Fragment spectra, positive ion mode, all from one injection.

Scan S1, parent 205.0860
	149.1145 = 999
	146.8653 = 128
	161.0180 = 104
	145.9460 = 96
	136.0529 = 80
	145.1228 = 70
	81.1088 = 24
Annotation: Best ion formula, uncertain: C12H13O3+. A better scan would help confirm this. Much of the strong signal is not assigned to this ion. RT = 2628 s

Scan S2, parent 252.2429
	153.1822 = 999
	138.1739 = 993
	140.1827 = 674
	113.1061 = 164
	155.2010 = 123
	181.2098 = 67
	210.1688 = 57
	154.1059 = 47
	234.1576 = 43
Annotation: Composition C15H30N3+; not identified further. A better scan would help confirm this. Much of the strong signal is not assigned to this ion. RT = 2688 s

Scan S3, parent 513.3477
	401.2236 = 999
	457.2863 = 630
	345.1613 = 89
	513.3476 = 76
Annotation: Precursor loses C4H8 to 457.2863. Best ion formula, uncertain: C32H50O3P+. Estimated probability 0.72. RT = 2691 s.
Structure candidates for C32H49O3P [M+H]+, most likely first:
- CC(C)COp1oc2c(C(C)(C)C)cc(C(C)(C)C)cc2c2cc(C(C)(C)C)cc(C(C)(C)C)c2o1, p=0.12
- CCCCOp1oc2c(C(C)(C)C)cc(C(C)(C)C)cc2c2cc(C(C)(C)C)cc(C(C)(C)C)c2o1 (in silico), p=0.08
- CC(C)COp1oc2c(CC(C)C)cc(CC(C)C)cc2c2cc(CC(C)C)cc(CC(C)C)c2o1, p=0.04
- other, p=0.76

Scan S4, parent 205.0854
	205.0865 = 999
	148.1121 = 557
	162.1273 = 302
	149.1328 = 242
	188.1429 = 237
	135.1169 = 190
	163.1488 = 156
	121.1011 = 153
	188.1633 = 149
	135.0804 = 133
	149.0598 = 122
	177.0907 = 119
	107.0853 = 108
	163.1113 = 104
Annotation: Precursor loses CO to 177.0907. Best ion formula, uncertain: C12H13O3+. A better scan would help confirm this. RT = 2689 s

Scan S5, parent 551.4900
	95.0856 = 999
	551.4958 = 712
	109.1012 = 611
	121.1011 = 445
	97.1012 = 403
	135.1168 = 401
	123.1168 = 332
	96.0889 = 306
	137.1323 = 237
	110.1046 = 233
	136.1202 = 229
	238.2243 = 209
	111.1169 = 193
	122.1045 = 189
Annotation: Fragments with one fitting formula: 121.1011 C9H13+, 109.1012 C8H13+, 95.0856 C7H11+. No confident formula. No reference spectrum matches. RT = 2690 s

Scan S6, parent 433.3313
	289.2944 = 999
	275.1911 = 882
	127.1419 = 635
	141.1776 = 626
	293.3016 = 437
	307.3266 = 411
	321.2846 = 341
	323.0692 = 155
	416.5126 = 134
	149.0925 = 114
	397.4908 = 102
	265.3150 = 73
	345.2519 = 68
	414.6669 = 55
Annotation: Best ion formula, uncertain: C27H45O4+. A better scan would help confirm this. Much of the strong signal is not assigned to this ion. RT = 2635 s

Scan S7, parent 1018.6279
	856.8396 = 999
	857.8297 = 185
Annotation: Best ion formula, uncertain: C50H93NNaO18+. A better scan would help confirm this. RT = 2654 s

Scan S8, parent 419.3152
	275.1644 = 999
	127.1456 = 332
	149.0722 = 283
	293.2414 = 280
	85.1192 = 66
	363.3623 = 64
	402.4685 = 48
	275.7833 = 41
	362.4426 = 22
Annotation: Best ion formula, uncertain: C26H43O4+. Likely class: Benzene and substituted derivatives. Estimated probability 0.75. RT = 2679 s

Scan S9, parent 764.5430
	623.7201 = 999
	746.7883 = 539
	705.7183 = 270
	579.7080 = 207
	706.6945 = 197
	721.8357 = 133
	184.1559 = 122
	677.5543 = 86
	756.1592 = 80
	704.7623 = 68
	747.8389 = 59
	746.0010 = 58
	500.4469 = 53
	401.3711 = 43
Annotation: Best ion formula, uncertain: C40H79NO10P+. Much of the strong signal is not assigned to this ion. RT = 2660 s

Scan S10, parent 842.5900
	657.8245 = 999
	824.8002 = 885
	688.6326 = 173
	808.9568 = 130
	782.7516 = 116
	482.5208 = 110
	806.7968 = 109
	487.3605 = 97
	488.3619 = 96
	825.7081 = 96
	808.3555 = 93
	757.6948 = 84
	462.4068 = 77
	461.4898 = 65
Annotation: Best ion formula, uncertain: C46H85NO10P+. A better scan would help confirm this. Much of the strong signal is not assigned to this ion. RT = 2631 s

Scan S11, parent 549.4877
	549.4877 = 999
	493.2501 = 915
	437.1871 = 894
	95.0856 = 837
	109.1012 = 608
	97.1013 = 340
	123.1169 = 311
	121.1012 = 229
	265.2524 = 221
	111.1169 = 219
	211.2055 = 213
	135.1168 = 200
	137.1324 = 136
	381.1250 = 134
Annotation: Best ion formula, uncertain: C35H65O4+. Estimated probability 0.51. RT = 2654 s

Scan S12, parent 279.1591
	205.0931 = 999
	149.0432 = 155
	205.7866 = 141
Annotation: Best ion formula, uncertain: C16H23O4+. Much of the strong signal is not assigned to this ion. RT = 2683 s

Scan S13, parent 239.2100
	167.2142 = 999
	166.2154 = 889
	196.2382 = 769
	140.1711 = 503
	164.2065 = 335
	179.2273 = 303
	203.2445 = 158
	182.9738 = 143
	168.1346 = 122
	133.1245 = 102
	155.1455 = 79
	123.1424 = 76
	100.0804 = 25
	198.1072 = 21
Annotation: Composition C14H27N2O+; not identified further. A better scan would help confirm this. Much of the strong signal is not assigned to this ion. RT = 2690 s

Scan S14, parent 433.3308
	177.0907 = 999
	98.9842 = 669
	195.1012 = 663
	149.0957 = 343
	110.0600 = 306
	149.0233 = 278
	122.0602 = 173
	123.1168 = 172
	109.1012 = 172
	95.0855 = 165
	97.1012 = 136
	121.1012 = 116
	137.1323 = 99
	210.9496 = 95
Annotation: Best ion formula, uncertain: C27H45O4+. A better scan would help confirm this. Estimated probability 0.74. RT = 2702 s

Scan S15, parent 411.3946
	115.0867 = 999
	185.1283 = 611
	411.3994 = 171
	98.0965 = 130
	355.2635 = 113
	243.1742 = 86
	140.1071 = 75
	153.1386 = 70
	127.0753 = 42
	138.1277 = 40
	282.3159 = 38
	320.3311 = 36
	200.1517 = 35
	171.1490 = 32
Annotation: Best ion formula, uncertain: C25H51N2O2+. This ion alone may not settle the call. Estimated probability 0.52. RT = 2715 s

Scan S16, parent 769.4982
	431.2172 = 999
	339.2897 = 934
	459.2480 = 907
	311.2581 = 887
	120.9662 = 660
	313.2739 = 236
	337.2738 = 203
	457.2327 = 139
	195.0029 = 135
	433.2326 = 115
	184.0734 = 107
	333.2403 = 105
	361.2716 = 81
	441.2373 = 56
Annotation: Best ion formula, uncertain: C40H75NaO10P+. Estimated probability 0.69. RT = 2677 s

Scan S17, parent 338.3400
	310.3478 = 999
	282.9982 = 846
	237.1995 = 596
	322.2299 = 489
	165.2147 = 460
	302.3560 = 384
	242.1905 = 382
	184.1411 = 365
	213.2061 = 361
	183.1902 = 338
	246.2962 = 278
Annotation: Best ion formula, uncertain: C22H44NO+. Much of the strong signal is not assigned to this ion. RT = 2649 s

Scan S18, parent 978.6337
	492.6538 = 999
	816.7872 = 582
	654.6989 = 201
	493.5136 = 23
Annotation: Composition C50H92NO17+; not identified further. A better scan would help confirm this. Much of the strong signal is not assigned to this ion. RT = 2663 s

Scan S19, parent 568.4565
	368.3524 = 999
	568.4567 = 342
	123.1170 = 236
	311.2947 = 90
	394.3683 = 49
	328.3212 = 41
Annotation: Likely formula C33H61NO6 ([M+H]+, ion C33H62NO6+). Estimated probability 0.83. RT = 2647 s.
Structure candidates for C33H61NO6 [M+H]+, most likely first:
- CCCCCCCCCCCCCCCCCC(=O)OCCN1C(C)(C)CC(OC(=O)CCC(=O)O)CC1(C)C (in silico), p=0.21
- other, p=0.79

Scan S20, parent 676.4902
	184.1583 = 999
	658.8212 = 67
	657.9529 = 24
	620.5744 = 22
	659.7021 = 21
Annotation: Composition C36H71NO8P+; not identified further. A better scan would help confirm this. Much of the strong signal is not assigned to this ion. RT = 2668 s

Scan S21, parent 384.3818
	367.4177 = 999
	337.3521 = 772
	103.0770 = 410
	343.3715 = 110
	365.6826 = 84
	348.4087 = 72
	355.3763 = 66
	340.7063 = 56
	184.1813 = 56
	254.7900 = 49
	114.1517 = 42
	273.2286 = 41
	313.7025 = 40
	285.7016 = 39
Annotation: Best ion formula, uncertain: C24H50NO2+. Much of the strong signal is not assigned to this ion. RT = 2637 s

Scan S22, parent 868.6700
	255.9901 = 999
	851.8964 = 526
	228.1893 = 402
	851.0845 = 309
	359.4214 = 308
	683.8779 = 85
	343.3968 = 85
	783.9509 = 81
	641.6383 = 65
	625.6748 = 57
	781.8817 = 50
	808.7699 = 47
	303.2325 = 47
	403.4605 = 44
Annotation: Best ion formula, uncertain: C46H94NO13+. A better scan would help confirm this. RT = 2686 s

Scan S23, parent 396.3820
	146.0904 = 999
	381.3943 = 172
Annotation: Best ion formula, uncertain: C25H50NO2+. A better scan would help confirm this. Much of the strong signal is not assigned to this ion. RT = 2648 s

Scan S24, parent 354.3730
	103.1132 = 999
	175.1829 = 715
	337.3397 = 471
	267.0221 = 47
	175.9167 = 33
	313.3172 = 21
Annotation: Best ion formula, uncertain: C23H48NO+. A better scan would help confirm this. Much of the strong signal is not assigned to this ion. RT = 2715 s

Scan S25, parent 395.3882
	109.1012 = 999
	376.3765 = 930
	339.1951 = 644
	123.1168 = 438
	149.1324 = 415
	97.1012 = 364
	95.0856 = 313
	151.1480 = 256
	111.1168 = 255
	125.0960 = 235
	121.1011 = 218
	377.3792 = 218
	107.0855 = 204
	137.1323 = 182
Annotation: Likely formula C26H50O2 ([M+H]+, ion C26H51O2+). Estimated probability 0.75. RT = 2709 s

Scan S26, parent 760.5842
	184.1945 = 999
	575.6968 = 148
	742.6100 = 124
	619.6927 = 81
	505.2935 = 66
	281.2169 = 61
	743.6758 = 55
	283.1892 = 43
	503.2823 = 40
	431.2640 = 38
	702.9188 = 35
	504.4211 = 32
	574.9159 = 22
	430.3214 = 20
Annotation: Best ion formula, uncertain: C42H83NO8P+. A better scan would help confirm this. Much of the strong signal is not assigned to this ion. RT = 2672 s

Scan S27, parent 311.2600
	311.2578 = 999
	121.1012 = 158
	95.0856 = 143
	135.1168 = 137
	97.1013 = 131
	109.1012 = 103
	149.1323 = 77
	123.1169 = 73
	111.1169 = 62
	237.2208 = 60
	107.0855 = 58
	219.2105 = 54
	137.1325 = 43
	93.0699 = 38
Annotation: Composition C19H35O3+; not identified further. Estimated probability 1.00. RT = 2632 s

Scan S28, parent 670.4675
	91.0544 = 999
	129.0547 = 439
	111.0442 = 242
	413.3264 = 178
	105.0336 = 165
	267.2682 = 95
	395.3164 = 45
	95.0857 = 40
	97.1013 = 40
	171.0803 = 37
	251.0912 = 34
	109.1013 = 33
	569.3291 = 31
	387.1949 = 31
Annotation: Fragments with one fitting formula: 91.0544 C7H7+. Often a marker: 91.0544 (benzyl or tropylium); isomers are possible. Ranked ion formulas (unconfirmed): C40H64NO7+, score 0.48; C37H68NO7S+, score 0.11. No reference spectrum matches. RT = 2720 s

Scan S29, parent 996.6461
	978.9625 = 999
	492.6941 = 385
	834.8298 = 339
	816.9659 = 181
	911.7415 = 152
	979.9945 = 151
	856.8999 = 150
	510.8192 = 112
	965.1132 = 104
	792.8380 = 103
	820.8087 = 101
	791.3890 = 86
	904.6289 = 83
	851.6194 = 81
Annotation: Best ion formula, uncertain: C50H94NO18+. This ion alone may not settle the call. Much of the strong signal is not assigned to this ion. RT = 2653 s

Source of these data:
Source: Homo sapiens
Instrument: LTQ Orbitrap Velos
Preparation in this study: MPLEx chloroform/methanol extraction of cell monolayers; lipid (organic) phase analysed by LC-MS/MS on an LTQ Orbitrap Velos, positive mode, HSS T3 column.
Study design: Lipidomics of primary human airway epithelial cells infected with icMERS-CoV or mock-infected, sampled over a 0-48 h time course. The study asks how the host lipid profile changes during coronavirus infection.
Time: 24 h
Material: primary human airway epithelial cells
Treatment: mock infection
Method: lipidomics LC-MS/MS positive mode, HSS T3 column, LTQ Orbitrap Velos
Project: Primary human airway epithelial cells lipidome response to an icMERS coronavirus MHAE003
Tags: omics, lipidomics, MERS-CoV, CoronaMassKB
